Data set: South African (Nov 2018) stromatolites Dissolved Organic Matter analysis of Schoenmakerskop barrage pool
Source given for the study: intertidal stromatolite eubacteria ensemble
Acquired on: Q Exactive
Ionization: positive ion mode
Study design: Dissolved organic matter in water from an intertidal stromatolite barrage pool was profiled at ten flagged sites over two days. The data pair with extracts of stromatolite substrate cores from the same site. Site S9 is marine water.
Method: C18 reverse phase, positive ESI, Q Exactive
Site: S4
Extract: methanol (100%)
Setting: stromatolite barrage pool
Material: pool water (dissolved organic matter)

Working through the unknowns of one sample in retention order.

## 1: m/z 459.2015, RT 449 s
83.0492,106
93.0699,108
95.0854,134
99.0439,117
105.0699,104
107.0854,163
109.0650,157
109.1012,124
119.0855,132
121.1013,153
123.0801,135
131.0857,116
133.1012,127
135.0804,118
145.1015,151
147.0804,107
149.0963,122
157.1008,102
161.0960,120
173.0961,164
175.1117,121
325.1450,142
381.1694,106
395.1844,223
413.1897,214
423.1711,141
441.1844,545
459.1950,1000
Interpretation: Losses from the precursor: CH2O2 + H2O to 395.1844. Fragments with one fitting formula: 157.1008 C12H13+, 149.0963 C10H13O+, 145.1015 C11H13+, 135.0804 C9H11O+, 133.1012 C10H13+, 131.0857 C10H11+, 123.0801 C8H11O+, 121.1013 C9H13+, 119.0855 C9H11+, 109.1012 C8H13+, 109.0650 C7H9O+, 107.0854 C8H11+, 105.0699 C8H9+, 99.0439 C5H7O2+, 95.0854 C7H11+, 93.0699 C7H9+, 83.0492 C5H7O+. No confident formula. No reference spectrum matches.

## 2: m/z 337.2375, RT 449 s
81.0701,18 <C6H9+>
83.0493,38 <C5H7O+>
93.0699,13 <C7H9+>
95.0856,14 <C7H11+>
97.0285,75 <C5H5O2+>
107.0855,19 <C8H11+>
119.0856,14 <C9H11+>
123.0806,17 <C8H11O+>
123.1168,151 <C9H15+>
125.0961,14 <C8H13O+>
129.0545,15 <C6H9O3+>
133.1011,21 <C10H13+>
150.0675,12
151.0754,93 <C9H11O2+>
161.0963,15 <C11H13O+>
165.0909,13 <C10H13O2+>
173.1326,13 <C13H17+>
175.1116,21 <C12H15O+>
189.1273,28 <C13H17O+>
191.1429,16 <C13H19O+>
207.1379,35 <C13H19O2+>
235.1330,199 <C14H19O3+>
291.2304,16
301.2156,14 <C20H29O2+>
305.1744,21
319.1926,18
319.2266,282 <C20H31O3+>
337.2370,1000 <C20H33O4+ (precursor)>
Interpretation: Composition C20H33O4+; not identified further. A better scan would help confirm this.

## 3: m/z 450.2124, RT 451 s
83.0492,76 <C5H7O+>
99.0441,150 <C5H7O2+>
119.0854,93 <C9H11+>
133.1009,80 <C10H13+>
135.0807,92 <C9H11O+>
149.0966,81 <C10H13O+>
155.0701,124 <C8H11O3+>
161.0962,76 <C11H13O+>
180.0806,280 <C13H10N+>
190.0651,271 <C14H8N+>
206.0834,129 <C14H10N2+•>
207.0913,1000 <C14H11N2+>
235.0977,893 <C14H11N4+>
305.1284,335 <C19H17N2O2+>
306.1715,219 <C18H20N5+>
341.1744,75 <C21H25O4+>
351.1966,84
369.1674,131 <C20H23N3O4+•>
369.2073,142
387.1763,167
387.2256,100
397.2032,179
415.1641,241
415.2200,274
432.2022,91 <C24H26N5O3+>
433.1760,218
433.2227,151
450.2128,109 <C24H28N5O4+ (precursor)>
Interpretation: Ion C24H28N5O4+, likely [M+H]+ of C24H27N5O4; structure open.
Structure candidates for C24H27N5O4 [M+H]+, most likely first: 0.47 CC(=O)CCC(=O)N(Cc1ccc(-c2ccccc2-c2nn[nH]n2)cc1)C(C(=O)O)C(C)C; 0.53 other

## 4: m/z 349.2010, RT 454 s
81.0700,198 <C6H9+>
93.0700,189 <C7H9+>
95.0856,189 <C7H11+>
105.0698,191 <C8H9+>
107.0855,242 <C8H11+>
109.0646,220 <C7H9O+>
109.1011,276 <C8H13+>
119.0853,241 <C9H11+>
121.1012,181 <C9H13+>
123.0804,227 <C8H11O+>
133.1008,209 <C10H13+>
135.0802,363 <C9H11O+>
145.1008,190 <C11H13+>
149.0960,197 <C10H13O+>
157.1016,204 <C12H13+>
159.1166,215 <C12H15+>
161.0960,205 <C11H13O+>
173.0959,179 <C12H13O+>
257.1532,200 <C17H21O2+>
285.1495,250
285.1857,368 <C19H25O2+>
303.1594,266 <C18H23O4+>
303.1956,267 <C19H27O3+>
313.1442,190
313.1805,425 <C20H25O3+>
331.1540,406
331.1914,668
349.2004,1000 <C20H29O5+ (precursor)>
Interpretation: Ion C20H29O5+, likely [M+H]+ of C20H28O5; structure open.

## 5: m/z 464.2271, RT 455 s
95.0855,256 <C7H11+>
107.0855,318 <C8H11+>
109.0649,254 <C7H9O+>
109.1013,334 <C8H13+>
121.1013,244 <C9H13+>
123.0804,237 <C8H11O+>
133.1011,242 <C10H13+>
135.0802,228 <C9H11O+>
149.0963,225 <C10H13O+>
159.1169,236 <C12H15+>
171.1172,209 <C13H15+>
177.0909,250 <C11H13O2+>
203.1067,219 <C13H15O2+>
323.1646,241 <C21H23O3+>
365.1717,268
365.2132,285
369.1693,294 <C22H25O5+>
383.1853,579 <C23H27O5+>
383.2270,363
387.1791,251 <C22H27O6+>
401.1931,600
401.2351,250
411.1707,429
411.2255,474 <C21H33NO7+•>
429.1836,1000
429.2318,515
447.1983,795
464.2239,250 <C24H34NO8+ (precursor)>
Interpretation: Ion formula probably C24H34NO8+.

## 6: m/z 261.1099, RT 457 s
81.0699,148 <C6H9+>
93.0697,112 <C7H9+>
95.0853,120 <C7H11+>
105.0700,103 <C8H9+>
107.0854,158 <C8H11+>
109.0649,107 <C7H9O+>
119.0854,167 <C9H11+>
121.1011,121 <C9H13+>
131.0856,102 <C10H11+>
133.1009,120 <C10H13+>
137.0960,166 <C9H13O+>
145.1012,210 <C11H13+>
149.0961,124 <C10H13O+>
157.1011,151 <C12H13+>
159.0802,185 <C11H11O+>
159.1170,190 <C12H15+>
171.1164,100
173.0962,178 <C12H13O+>
173.1320,169
187.1114,135 <C13H15O+>
197.1322,102
201.0907,177 <C13H13O2+>
201.1273,201
215.1068,279
215.1433,197
243.1012,296
243.1378,252
261.1107,1000 <C13H18NaO4+ (precursor)>
Interpretation: Ion C13H18NaO4+, likely [M+Na]+ of C13H18O4; structure open. A better scan would help confirm this.

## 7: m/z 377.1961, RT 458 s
107.0854,297 <C8H11+>
109.1011,189 <C8H13+>
119.0858,238 <C9H11+>
121.1011,237 <C9H13+>
123.0804,197 <C8H11O+>
133.1011,217 <C10H13+>
135.0803,244 <C9H11O+>
145.1011,194 <C11H13+>
149.0959,363 <C10H13O+>
159.1168,204 <C12H15+>
163.1118,197 <C11H15O+>
165.0910,242 <C10H13O2+>
177.1272,216 <C12H17O+>
205.1223,517 <C13H17O2+>
233.1532,196 <C15H21O2+>
271.1692,222 <C18H23O2+>
277.1431,1000 <C16H21O4+>
299.1643,235 <C19H23O3+>
313.1802,257 <C20H25O3+>
317.1749,324 <C19H25O4+>
331.1906,187 <C20H27O4+>
335.1853,812 <C19H27O5+>
341.1754,290 <C21H25O4+>
342.1732,326
359.1476,234
359.1859,541 <C21H27O5+>
360.1875,619
377.1948,971 <C21H29O6+ (precursor)>
Interpretation: Ion C21H29O6+, likely [M+H]+ of C21H28O6; structure open.

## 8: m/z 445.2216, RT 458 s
81.0699,385 <C6H9+>
95.0855,480 <C7H11+>
105.0698,254 <C8H9+>
107.0857,433 <C8H11+>
109.1012,336 <C8H13+>
119.0855,370 <C9H11+>
121.1012,350 <C9H13+>
123.0806,279 <C8H11O+>
126.1278,289
131.0855,223 <C10H11+>
133.1015,321 <C10H13+>
135.0807,233 <C9H11O+>
145.1014,326 <C11H13+>
159.1165,248 <C12H15+>
161.0961,217 <C11H13O+>
163.1116,214 <C11H15O+>
173.0962,246 <C12H13O+>
187.1118,240 <C13H15O+>
251.1801,242 <C19H23+>
252.1824,549
269.1900,584 <C19H25O+>
270.1935,1000
381.2078,218
395.3135,427
409.2044,232
427.1636,284
427.2187,388
427.3357,233
Interpretation: Ion formula probably C25H33O7+. A better scan would help confirm this.

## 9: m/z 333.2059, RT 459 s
81.0700,252 <C6H9+>
93.0700,228 <C7H9+>
95.0855,319 <C7H11+>
105.0699,272 <C8H9+>
107.0855,345 <C8H11+>
109.0648,268 <C7H9O+>
109.1013,228 <C8H13+>
119.0855,209 <C9H11+>
121.1012,233 <C9H13+>
123.0804,212 <C8H11O+>
133.1012,287 <C10H13+>
135.0803,229 <C9H11O+>
145.1011,270 <C11H13+>
149.0961,230 <C10H13O+>
157.1011,227 <C12H13+>
161.0964,251 <C11H13O+>
171.1166,211 <C13H15+>
173.0959,205 <C12H13O+>
197.1322,203 <C15H17+>
213.1281,223 <C15H17O+>
269.1534,249 <C18H21O2+>
269.1896,297 <C19H25O+>
287.1645,401 <C18H23O3+>
297.1849,254 <C20H25O2+>
315.1228,236
315.1589,667
315.1956,596 <C20H27O3+>
333.2056,1000 <C20H29O4+ (precursor)>
Interpretation: Composition C20H29O4+; not identified further.

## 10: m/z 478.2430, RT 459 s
81.0700,222 <C6H9+>
95.0856,362 <C7H11+>
105.0698,221 <C8H9+>
107.0856,259 <C8H11+>
109.1011,224 <C8H13+>
119.0852,290 <C9H11+>
121.1011,233 <C9H13+>
123.0803,269 <C8H11O+>
133.1012,247 <C10H13+>
135.0802,305 <C9H11O+>
137.0960,206 <C9H13O+>
145.1011,211 <C11H13+>
149.0962,291 <C10H13O+>
157.1014,203 <C12H13+>
159.1166,238 <C12H15+>
161.0962,224 <C11H13O+>
165.0909,263 <C10H13O2+>
177.0909,209 <C11H13O2+>
351.1955,203 <C23H27O3+>
397.2005,575 <C24H29O5+>
415.2156,500
425.1884,510
425.2375,222
429.1913,291 <C24H29O7+>
443.2025,1000
443.2515,239
461.2199,781
478.2484,248 <C25H36NO8+ (precursor)>
Interpretation: Ion C25H36NO8+, likely [M+NH4]+ of C25H32O8; structure open.

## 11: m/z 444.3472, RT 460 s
81.0699,29 <C6H9+>
93.0697,24 <C7H9+>
95.0491,24 <C6H7O+>
95.0855,30 <C7H11+>
99.0439,23 <C5H7O2+>
107.0856,42 <C8H11+>
109.0648,30 <C7H9O+>
109.1010,26 <C8H13+>
119.0854,29 <C9H11+>
121.0647,26 <C8H9O+>
121.1011,33 <C9H13+>
123.0804,34 <C8H11O+>
126.1277,75 <C8H16N+>
133.1010,27 <C10H13+>
157.1011,38 <C12H13+>
159.1168,24 <C12H15+>
171.1167,30 <C13H15+>
209.1323,25 <C16H17+>
251.1795,115
269.1898,229 <C19H25O+>
394.3108,65 <C27H40NO+>
409.1606,32
409.2108,43
426.1923,36
426.3366,40 <C28H44NO2+>
427.1673,49
427.2165,32
444.3472,1000 <C28H46NO3+ (precursor)>
Interpretation: Ion C28H46NO3+, likely [M+H]+ of C28H45NO3; structure open. Likely class: Steroids and steroid derivatives.

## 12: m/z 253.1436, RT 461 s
81.0700,286 <C6H9+>
83.0856,220 <C6H11+>
85.0648,180 <C5H9O+>
95.0855,250 <C7H11+>
105.0699,216 <C8H9+>
107.0855,401 <C8H11+>
109.0649,234 <C7H9O+>
109.1011,214 <C8H13+>
119.0856,329 <C9H11+>
121.1010,272 <C9H13+>
123.0801,201 <C8H11O+>
133.1011,319 <C10H13+>
135.0804,214 <C9H11O+>
147.1167,285 <C11H15+>
151.0753,444 <C9H11O2+>
157.1009,179 <C12H13+>
159.1167,294 <C12H15+>
161.1326,325 <C12H17+>
165.1278,180 <C11H17O+>
179.0702,229 <C10H11O3+>
189.1272,341 <C13H17O+>
193.1221,273 <C12H17O2+>
207.1376,309 <C13H19O2+>
217.1226,300 <C14H17O2+>
217.1582,191
235.1326,744 <C14H19O3+>
235.1693,920
253.1435,1000 <C14H21O4+ (precursor)>
Interpretation: Composition C14H21O4+; not identified further.

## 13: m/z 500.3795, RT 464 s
99.0805,35
101.0962,36
115.0752,106 <C6H11O2+>
117.0909,1000 <C6H13O2+>
175.1328,413 <C9H19O3+>
233.1746,146 <C12H25O4+>
251.1852,35
291.2162,41
309.2269,31
483.3519,72 <C24H51O9+>
Interpretation: Likely PPG (8), CC(O)COC(C)COC(C)COC(C)COC(C)COC(C)COC(C)COC(C)CO (C24H50O9, [M+NH4]+). Likely class: Organooxygen compounds.
Structure candidates for C24H50O9 [M+NH4]+, most likely first: 0.77 PPG (8), CC(O)COC(C)COC(C)COC(C)COC(C)COC(C)COC(C)COC(C)CO; 0.05 OCCCOCCCOCCCOCCCOCCCOCCCOCCCOCCCO; 0.04 CC(O)COC(C)COC(C)COC(C)COCC(C)OCC(C)OCC(C)OCC(C)O; 0.14 other

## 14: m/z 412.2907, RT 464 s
87.0442,1000 <C4H7O2+>
99.0440,88 <C5H7O2+>
107.0855,121 <C8H11+>
109.0651,106 <C7H9O+>
109.1011,95 <C8H13+>
117.0910,852 <C6H13O2+>
119.0855,108 <C9H11+>
121.1011,106 <C9H13+>
133.1011,96 <C10H13+>
147.1172,105 <C11H15+>
149.0962,96 <C10H13O+>
159.1168,100 <C12H15+>
161.0962,106 <C11H13O+>
165.0907,92 <C10H13O2+>
175.1328,327 <C9H19O3+>
187.1481,117 <C14H19+>
203.1064,108 <C13H15O2+>
233.1749,103 <C12H25O4+>
315.1599,147
331.1534,95
331.1902,155
345.1688,93
349.1636,182
359.1843,149
363.1833,104
377.1559,248
377.2003,203
395.1639,114
Interpretation: Ion C19H42NO8+, likely [M+NH4]+ of C19H38O8; structure open. A better scan would help confirm this.
Structure candidates for C19H38O8 [M+NH4]+, most likely first: 0.13 CC(O)COC(C)COC(C)COC(C)COC(C)COC(C)COC=O (in silico); 0.05 CC(COC(C)COC(C)COC(C)COC(C)COC(C)CO)OC=O (in silico); 0.82 other

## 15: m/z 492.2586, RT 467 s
93.0699,230 <C7H9+>
97.0648,200 <C6H9O+>
105.0700,206 <C8H9+>
107.0854,229 <C8H11+>
109.0646,217 <C7H9O+>
119.0860,302 <C9H11+>
121.1008,248 <C9H13+>
123.0803,361 <C8H11O+>
133.1011,200 <C10H13+>
145.1011,227 <C11H13+>
149.0961,211 <C10H13O+>
161.0960,274 <C11H13O+>
165.0910,233 <C10H13O2+>
173.1322,252 <C13H17+>
175.1115,222 <C12H15O+>
187.1116,207 <C13H15O+>
189.1275,245 <C13H17O+>
191.1065,224 <C12H15O2+>
215.1068,199 <C14H15O2+>
217.1227,211 <C14H17O2+>
411.1761,227
411.2213,341
429.1861,280
429.2368,309 <C21H35NO8+•>
439.2102,535 <C26H31O6+>
457.2239,1000
475.1851,232
475.2413,492
Interpretation: Composition C26H38NO8+; not identified further.

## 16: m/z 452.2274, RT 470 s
95.0490,230 <C6H7O+>
95.0855,290 <C7H11+>
107.0855,238 <C8H11+>
109.0650,238 <C7H9O+>
121.1012,240 <C9H13+>
123.0803,220 <C8H11O+>
133.1010,249 <C10H13+>
135.0803,286 <C9H11O+>
145.1011,282 <C11H13+>
149.0962,212 <C10H13O+>
157.1013,260 <C12H13+>
159.1168,286 <C12H15+>
161.0963,290 <C11H13O+>
173.1324,217 <C13H17+>
187.1117,223 <C13H15O+>
203.1066,212 <C13H15O2+>
231.1382,214 <C15H19O2+>
343.1903,266 <C21H27O4+>
357.1684,235
371.1818,432
371.2249,373
389.1961,292 <C22H29O6+>
399.1721,404
399.2232,406
403.1741,288 <C22H27O7+>
417.1849,1000
417.2311,448
435.1984,457
Interpretation: Ion C23H34NO8+, likely [M+NH4]+ of C23H30O8; structure open.

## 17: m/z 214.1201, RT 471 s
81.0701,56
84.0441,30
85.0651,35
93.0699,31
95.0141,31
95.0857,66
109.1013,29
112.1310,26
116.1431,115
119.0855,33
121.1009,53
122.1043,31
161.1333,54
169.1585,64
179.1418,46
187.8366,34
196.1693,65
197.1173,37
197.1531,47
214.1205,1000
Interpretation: Composition C12H17NNaO+; not identified further. This ion alone may not settle the call.

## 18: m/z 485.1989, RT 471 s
81.0698,35 <C6H9+>
95.0855,53 <C7H11+>
107.0852,43 <C8H11+>
109.0644,43 <C7H9O+>
109.1006,36 <C8H13+>
119.0852,52 <C9H11+>
121.1006,49 <C9H13+>
123.0799,43 <C8H11O+>
133.1015,52 <C10H13+>
145.1002,46 <C11H13+>
149.0956,46 <C10H13O+>
159.1162,34 <C12H15+>
161.0954,36 <C11H13O+>
173.0951,39 <C12H13O+>
187.1107,41 <C13H15O+>
189.0900,33 <C12H13O2+>
195.0629,91 <C8H12NaO4+>
201.1263,38
209.0786,136 <C9H14NaO4+>
213.0735,99 <C8H14NaO5+>
281.1006,81
295.1151,322 <C13H20NaO6+>
299.1099,115 <C12H20NaO7+>
313.1260,113 <C13H22NaO7+>
381.1520,166 <C17H26NaO8+>
399.1618,101 <C17H28NaO9+>
467.2384,39
485.1975,1000 <C21H34NaO11+ (precursor)>
Interpretation: Ion C21H34NaO11+, likely [M+Na]+ of C21H34O11; structure open. A better scan would help confirm this.
Structure candidates for C21H34O11 [M+Na]+, most likely first: 0.17 COC(=O)CC(C)OC(=O)CC(C)OC(=O)CC(C)OC(=O)CC(C)OC(=O)CC(C)O (in silico); 0.83 other

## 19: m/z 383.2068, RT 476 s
81.0701,386 <C6H9+>
95.0491,508 <C6H7O+>
95.0856,474 <C7H11+>
105.0703,446 <C8H9+>
107.0854,462 <C8H11+>
109.0648,418 <C7H9O+>
109.1012,402 <C8H13+>
111.0441,367 <C6H7O2+>
119.0856,371 <C9H11+>
121.1015,452 <C9H13+>
123.0802,554 <C8H11O+>
133.1010,452 <C10H13+>
135.0805,340 <C9H11O+>
137.0962,442 <C9H13O+>
145.1010,364 <C11H13+>
159.1166,366 <C12H15+>
179.1073,482 <C11H15O2+>
181.0862,405 <C10H13O3+>
199.0962,1000 <C10H15O4+>
302.1833,399
320.1934,373
323.1286,393
330.1777,412
337.1794,350
348.1873,768
365.1382,329
365.1724,507
366.1993,399
Interpretation: Ion formula probably C20H31O7+.
